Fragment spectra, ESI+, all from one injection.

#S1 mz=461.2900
85.0648 = 191 = C5H9O+
113.0598 = 155 = C6H9O2+
223.1806 = 193
251.1756 = 307
283.1695 = 154 = C19H23O2+
407.2581 = 443 = C27H35O3+ (3 H2O lost)
425.2686 = 1000 = C27H37O4+ (2 H2O lost)
426.2718 = 208
443.2790 = 464 = C27H39O5+ (H2O lost)
461.2902 = 723 = C27H41O6+ (precursor)
Call: Ion C27H41O6+, likely [M+H]+ of C27H40O6; structure open. Estimated probability 0.75. Eluted at 251 s.

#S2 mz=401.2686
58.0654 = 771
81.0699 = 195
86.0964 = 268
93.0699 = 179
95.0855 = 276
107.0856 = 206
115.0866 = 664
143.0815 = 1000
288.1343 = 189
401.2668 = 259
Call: Fragments with one fitting formula: 143.0815 C6H11N2O2+, 115.0866 C5H11N2O+, 107.0856 C8H11+, 95.0855 C7H11+, 93.0699 C7H9+, 86.0964 C5H12N+, 81.0699 C6H9+, 58.0654 C3H8N+. Often a marker: 86.0964 (leucine or isoleucine immonium); isomers are possible. Eluted at 253 s.

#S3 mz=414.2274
58.0654 = 688 = C3H8N+
159.1169 = 703 = C12H15+
160.0757 = 673 = C10H10NO+
169.0608 = 479
210.1126 = 1000 = C11H16NO3+
312.1703 = 400
368.2220 = 532 = C23H30NO3+ (CH2O2 lost)
386.2332 = 369 = C23H32NO4+ (CO lost)
396.2173 = 374 = C24H30NO4+ (H2O lost)
414.2302 = 834 = C24H32NO5+ (precursor)
Call: Tentative composition C24H32NO5+. This scan alone may not settle the call. Estimated probability 0.89. Eluted at 255 s.

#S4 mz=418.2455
58.0654 = 475 = C3H8N+
86.0964 = 233 = C5H12N+
115.0867 = 409 = C5H11N2O+
134.0965 = 294 = C9H12N+
143.0816 = 1000 = C6H11N2O2+
238.1552 = 60 = C12H20N3O2+
288.1343 = 214 = C15H18N3O3+
304.1656 = 65 = C16H22N3O3+
399.1774 = 75
401.2240 = 122
Call: Ion C21H32N5O4+, likely [M+NH4]+ of C21H28N4O4; structure open. Estimated probability 0.76. Eluted at 256 s.

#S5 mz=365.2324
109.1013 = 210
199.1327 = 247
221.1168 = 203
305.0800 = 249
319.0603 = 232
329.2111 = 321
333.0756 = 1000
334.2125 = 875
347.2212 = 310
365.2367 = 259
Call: Ion C21H33O5+, likely [M+H]+ of C21H32O5; structure open. Eluted at 256 s.

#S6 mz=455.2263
151.0728 = 69 = C7H12NaO2+
165.0884 = 18 = C8H14NaO2+
306.1426 = 15 = C13H21N3NaO4+
313.1638 = 82 = C15H22N4NaO2+
315.0648 = 14
321.1895 = 36 = C14H26N4NaO3+
331.1740 = 119 = C15H24N4NaO3+
349.1846 = 270 = C15H26N4NaO4+
350.1872 = 28
455.2259 = 1000 = C22H32N4NaO5+ (precursor)
Call: Ion C22H32N4NaO5+, likely [M+Na]+ of C22H32N4O5; structure open. This scan alone may not settle the call. Estimated probability 0.78. Eluted at 257 s.
Structure candidates for C22H32N4O5 [M+Na]+, most likely first: CC(C)CC1NC(=O)C(C)N(C)C(=O)CNC(=O)C(C(O)c2ccccc2)N(C)C1=O, p=37%; not listed, p=63%

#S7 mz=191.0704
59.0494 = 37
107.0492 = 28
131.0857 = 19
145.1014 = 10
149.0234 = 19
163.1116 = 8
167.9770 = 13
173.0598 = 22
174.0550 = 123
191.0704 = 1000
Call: The ion is C11H11O3+. This scan alone may not settle the call. Eluted at 258 s.

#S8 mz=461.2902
58.0643 = 187
85.0633 = 320
113.0580 = 300
283.1693 = 266 = C19H23O2+
407.2578 = 647 = C27H35O3+ (3 H2O lost)
415.2338 = 268
425.2682 = 1000 = C27H37O4+ (2 H2O lost)
426.2716 = 189
443.2787 = 605 = C27H39O5+ (H2O lost)
461.2898 = 914 = C27H41O6+ (precursor)
Call: Ion C27H41O6+, likely [M+H]+ of C27H40O6; structure open. Estimated probability 0.73. Eluted at 262 s.

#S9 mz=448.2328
72.0808 = 158 = C4H10N+
102.0550 = 119 = C4H8NO2+
105.0699 = 129 = C8H9+
160.0756 = 116 = C10H10NO+
188.0554 = 158 = C7H10NO5+
386.1958 = 120 = C22H28NO5+ (C2H6O2 lost)
392.0665 = 460
404.2066 = 143 = C22H30NO6+ (C2H4O lost)
430.2218 = 256 = C24H32NO6+ (H2O lost)
448.2330 = 1000 = C24H34NO7+ (precursor)
Call: Tentative composition C24H34NO7+. Estimated probability 0.58. Eluted at 263 s.

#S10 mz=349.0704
289.0496 = 59
303.0651 = 440 = C19H11O4+ (CH2O2 lost)
304.0684 = 50
321.0758 = 44 = C19H13O5+ (CO lost)
331.0600 = 70 = C20H11O5+ (H2O lost)
349.0704 = 1000 = C20H13O6+ (precursor)
Call: Ion C20H13O6+, likely [M+H]+ of C20H12O6; structure open. Estimated probability 0.86. Eluted at 266 s.
Structure candidates for C20H12O6 [M+H]+, most likely first: O=c1ccc2c3c4c(c(O)cc3c3ccc(O)c1c3-2)C(O)C1OC1C=4O, p=18%; Daldinone B, O=C1C(O)c2c(O)cc3c(c2C2OC12)-c1ccc(O)c2c(O)ccc-3c12, p=4%; Altertoxin III, O=C1c2c(O)ccc3c2C(c2ccc(O)c4c2C3C2OC2C4=O)C2OC12, p=4%; O=C1c2c(O)ccc3c2C(C2OC12)C1c2c-3ccc(O)c2C(=O)C2OC21 (in silico), p=4%; not listed, p=70%

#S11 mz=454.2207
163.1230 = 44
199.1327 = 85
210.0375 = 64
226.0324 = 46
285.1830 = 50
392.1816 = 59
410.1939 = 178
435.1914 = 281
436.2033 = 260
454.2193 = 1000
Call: Tentative composition C24H33NNaO6+. This scan alone may not settle the call. Eluted at 268 s.

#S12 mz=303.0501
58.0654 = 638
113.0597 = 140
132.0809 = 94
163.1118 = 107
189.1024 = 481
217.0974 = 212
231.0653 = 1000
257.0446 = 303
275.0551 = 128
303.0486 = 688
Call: Precursor loses CO to 275.0551, CH2O2 to 257.0446. Fragments with one fitting formula: 58.0654 C3H8N+. Eluted at 269 s.

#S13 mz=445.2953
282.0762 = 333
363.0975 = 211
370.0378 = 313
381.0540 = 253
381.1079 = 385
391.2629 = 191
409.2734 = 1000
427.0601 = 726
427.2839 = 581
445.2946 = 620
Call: Ion C27H41O5+, likely [M+H]+ of C27H40O5; structure open. Eluted at 270 s.

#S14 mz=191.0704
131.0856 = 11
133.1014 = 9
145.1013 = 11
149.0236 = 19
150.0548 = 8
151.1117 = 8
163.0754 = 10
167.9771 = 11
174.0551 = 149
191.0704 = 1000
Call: Tentative composition C11H11O3+. This scan alone may not settle the call. Eluted at 272 s.

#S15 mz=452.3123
70.0652 = 217 = C4H8N+
100.1121 = 1000 = C6H14N+
184.1332 = 398 = C10H18NO2+
212.1282 = 551 = C11H18NO3+
452.3118 = 135 = C24H42N3O5+ (precursor)
Call: Ion C24H42N3O5+, likely [M+H]+ of C24H41N3O5; structure open. Likely class: Peptidomimetics. Estimated probability 0.81. Eluted at 274 s.

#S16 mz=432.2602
58.0655 = 772 = C3H8N+
171.1492 = 254 = C9H19N2O+
199.1443 = 306 = C10H19N2O2+
238.1551 = 243 = C12H20N3O2+
256.1808 = 200 = C16H22N3+
302.1501 = 289 = C16H20N3O3+
312.1707 = 824 = C18H22N3O2+
358.0379 = 244
415.0593 = 224
415.2339 = 1000 = C22H31N4O4+ (NH3 lost)
Call: [M+NH4]+ of C22H30N4O4; a weak lead is Tentoxin, CC(C)CC1NC(=O)C(C)N(C)C(=O)CNC(=O)C(=Cc2ccccc2)N(C)C1=O or something close to it. Estimated probability 0.66. Eluted at 275 s.
Structure candidates for C22H30N4O4 [M+NH4]+, most likely first: Tentoxin, CC(C)CC1NC(=O)C(C)N(C)C(=O)CNC(=O)C(=Cc2ccccc2)N(C)C1=O, p=66%; not listed, p=34%

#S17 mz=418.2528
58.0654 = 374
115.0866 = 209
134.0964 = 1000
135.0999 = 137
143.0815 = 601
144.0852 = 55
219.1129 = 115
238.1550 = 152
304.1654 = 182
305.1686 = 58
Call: Ion C22H33N4O4+, likely [M+H]+ of C22H32N4O4; structure open. What was isolated is the M+1 isotope of that ion. Estimated probability 0.89. Eluted at 275 s.

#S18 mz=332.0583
134.0965 = 72
314.0481 = 1000 = C16H12NO4S+ (H2O lost)
315.0511 = 111
332.0585 = 422 = C16H14NO5S+ (precursor)
Call: Tentative composition C16H14NO5S+. Estimated probability 0.51. Eluted at 277 s.
Structure candidates for C16H13NO5S [M+H]+, most likely first: Altenusinoide B, COc1cc(O)c(C(=O)O)c(-c2cc(O)c3ncsc3c2C)c1, p=17%; Altenusinoide A, COc1cc(O)c(C(=O)O)c(-c2c(C)cc(O)c3ncsc23)c1, p=10%; not listed, p=73%

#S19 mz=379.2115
119.0856 = 873 = C9H11+
133.1013 = 562 = C10H13+
145.1012 = 529 = C11H13+
221.1536 = 670 = C14H21O2+
297.1851 = 446 = C20H25O2+ (CH6O4 lost)
325.1803 = 648 = C21H25O3+ (3 H2O lost)
329.0445 = 1000
343.0467 = 620
343.1905 = 904 = C21H27O4+ (2 H2O lost)
361.2005 = 677 = C21H29O5+ (H2O lost)
Call: Ion C21H31O6+, likely [M+H]+ of C21H30O6; structure open. Estimated probability 0.84. Eluted at 283 s.
Structure candidates for C21H30O6 [M+H]+, most likely first: Tricycloalterfurene F, CC(=CC1CC2(C)OC3=C(CC2O1)C(=O)C(O)CC3)CCCC(C)C(=O)O, p=7%; Tricycloalterfurene E, CC(=CC1CC2(C)OC3=C(CC2O1)C(=O)CCC3O)CCCC(C)C(=O)O, p=4%; C=CC1(C)C(C(C)(C)C(=O)O)CC(O)C2(C)OC3=C(CC12)C(=O)CC(C)O3, p=3%; not listed, p=86%

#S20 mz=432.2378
58.0654 = 384 = C3H8N+
140.0706 = 409 = C7H10NO2+
358.0378 = 1000
369.0536 = 557
370.2010 = 378 = C22H28NO4+ (C2H6O2 lost)
376.0482 = 674
414.2272 = 475 = C24H32NO5+ (H2O lost)
415.0591 = 963
415.2323 = 438
432.2372 = 807 = C24H34NO6+ (precursor)
Call: Tentative composition C24H34NO6+. Estimated probability 0.63. Eluted at 284 s.

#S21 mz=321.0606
203.0703 = 79 = C12H11O3+
204.0780 = 89
229.0496 = 62 = C13H9O4+ (C2H4O4 lost)
231.0651 = 1000 = C13H11O4+ (C2H2O4 lost)
232.0684 = 88
257.0446 = 74 = C14H9O5+ (CH2O2 + H2O lost)
277.0706 = 390 = C14H13O6+ (CO2 lost)
288.0220 = 217
303.0502 = 358 = C15H11O7+ (H2O lost)
321.0590 = 380 = C15H13O8+ (precursor)
Call: [M+H]+ of C15H12O8; a weak lead is alternarian acid, COc1cc(O)c(C(=O)O)c(-c2c(C)cc(C(=O)O)oc2=O)c1 or something close to it. Estimated probability 0.54. Eluted at 287 s.
Structure candidates for C15H12O8 [M+H]+, most likely first: alternarian acid, COc1cc(O)c(C(=O)O)c(-c2c(C)cc(C(=O)O)oc2=O)c1, p=10%; Alternatain B, COc1cc(O)c(C(=O)O)c(-c2cc(=O)oc(C(=O)O)c2C)c1, p=5%; not listed, p=85%

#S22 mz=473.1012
70.0652 = 327 = C4H8N+
114.0550 = 215 = C5H8NO2+
314.0482 = 792 = C16H12NO4S+
358.0380 = 799 = C17H12NO6S+
376.0485 = 934 = C17H14NO7S+ (C5H7NO lost)
409.0853 = 1000 = C21H17N2O5S+ (CH2O2 + H2O lost)
410.0889 = 146
427.0958 = 799 = C21H19N2O6S+ (CH2O2 lost)
455.0910 = 544 = C22H19N2O7S+ (H2O lost)
473.1018 = 981 = C22H21N2O8S+ (precursor)
Call: Ion C22H21N2O8S+, likely [M+H]+ of C22H20N2O8S; structure open. Estimated probability 0.79. Eluted at 291 s.

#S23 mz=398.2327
84.0444 = 278 = C4H6NO+
102.0550 = 287 = C4H8NO2+
152.0342 = 411 = C7H6NO3+
170.0448 = 545 = C7H8NO4+
173.1325 = 389 = C13H17+
188.0554 = 1000
201.1638 = 224 = C15H21+
229.1951 = 382 = C17H25+
370.2378 = 226 = C23H32NO3+ (CO lost)
398.2330 = 450 = C24H32NO4+ (precursor)
Call: Ion C24H32NO4+, likely [M+H]+ of C24H31NO4; structure open. Estimated probability 0.93. Eluted at 291 s.
Structure candidates for C24H31NO4 [M+H]+, most likely first: Altercrasin E, CC=CC1C=C2C=CC3CC(C)CCC3C2(C)C(=O)C12C(=O)NC(C(C)O)C2=O, p=15%; CC=CC=CC1C=CC2CC(C)C=CC2C1(C)C(O)=C1C(=O)NC(C(C)O)C1=O (in silico), p=10%; not listed, p=75%

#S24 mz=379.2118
87.0441 = 604 = C4H7O2+
119.0856 = 853 = C9H11+
145.1012 = 458 = C11H13+
221.1535 = 676 = C14H21O2+
229.1587 = 587 = C16H21O+
325.1805 = 443 = C21H25O3+ (3 H2O lost)
343.0462 = 1000
343.1898 = 733 = C21H27O4+ (2 H2O lost)
361.2001 = 583 = C21H29O5+ (H2O lost)
379.2104 = 473 = C21H31O6+ (precursor)
Call: The ion is C21H31O6+. Estimated probability 1.00. Eluted at 294 s.

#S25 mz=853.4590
394.1985 = 138 = C22H29NNaO4+
437.2148 = 59 = C21H34NaO8+
438.2245 = 1000 = C24H33NNaO5+
439.2284 = 178
Call: Tentative composition C48H66N2NaO10+. Another ion of the same compound would help confirm this. Estimated probability 0.60. Eluted at 296 s.

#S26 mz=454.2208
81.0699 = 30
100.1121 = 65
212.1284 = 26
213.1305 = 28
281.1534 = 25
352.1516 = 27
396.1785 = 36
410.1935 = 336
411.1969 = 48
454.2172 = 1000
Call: Fragments with one fitting formula: 100.1121 C6H14N+, 81.0699 C6H9+. Eluted at 298 s.

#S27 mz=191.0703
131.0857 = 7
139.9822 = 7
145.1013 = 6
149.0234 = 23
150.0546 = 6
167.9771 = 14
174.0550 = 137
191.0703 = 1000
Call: The ion is C11H11O3+. This scan alone may not settle the call. Eluted at 299 s.

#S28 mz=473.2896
59.0607 = 862
71.0492 = 517 = C4H7O+
81.0699 = 446 = C6H9+
120.0655 = 599
269.1899 = 523 = C19H25O+
329.2111 = 754 = C21H29O3+
376.0478 = 522
409.0854 = 477
455.2810 = 657
473.2917 = 1000 = C28H41O6+ (precursor)
Call: The ion is C28H41O6+. This scan alone may not settle the call. Estimated probability 0.98. Eluted at 301 s.

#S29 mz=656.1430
213.0546 = 381 = C13H9O3+
269.0444 = 1000 = C15H9O5+
275.0365 = 212
287.0548 = 481 = C15H11O6+
303.0318 = 395 = C15H11O5S+
305.0659 = 944 = C15H13O7+
319.0812 = 245 = C16H15O7+
596.2620 = 701
597.2654 = 340
621.1049 = 222 = C31H25O12S+ (H2O + NH3 lost)
Call: Tentative composition C31H30NO13S+. Estimated probability 0.81. Eluted at 304 s.

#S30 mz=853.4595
394.1984 = 123 = C22H29NNaO4+
438.2246 = 1000 = C24H33NNaO5+
439.2278 = 163
Call: Tentative composition C48H66N2NaO10+. Another ion of the same compound would help confirm this. Estimated probability 0.78. Eluted at 307 s.

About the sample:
Organism or sample type: Alternaria
Instrument: Q Exactive
Preparation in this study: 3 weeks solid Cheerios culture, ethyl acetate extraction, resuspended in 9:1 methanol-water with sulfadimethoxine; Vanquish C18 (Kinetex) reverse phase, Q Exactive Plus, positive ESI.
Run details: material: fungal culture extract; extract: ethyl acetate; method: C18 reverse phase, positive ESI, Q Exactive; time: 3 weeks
Title: Chemical and Genetic Fungal Diversity
Tags: LCMS, ALTERNARIA
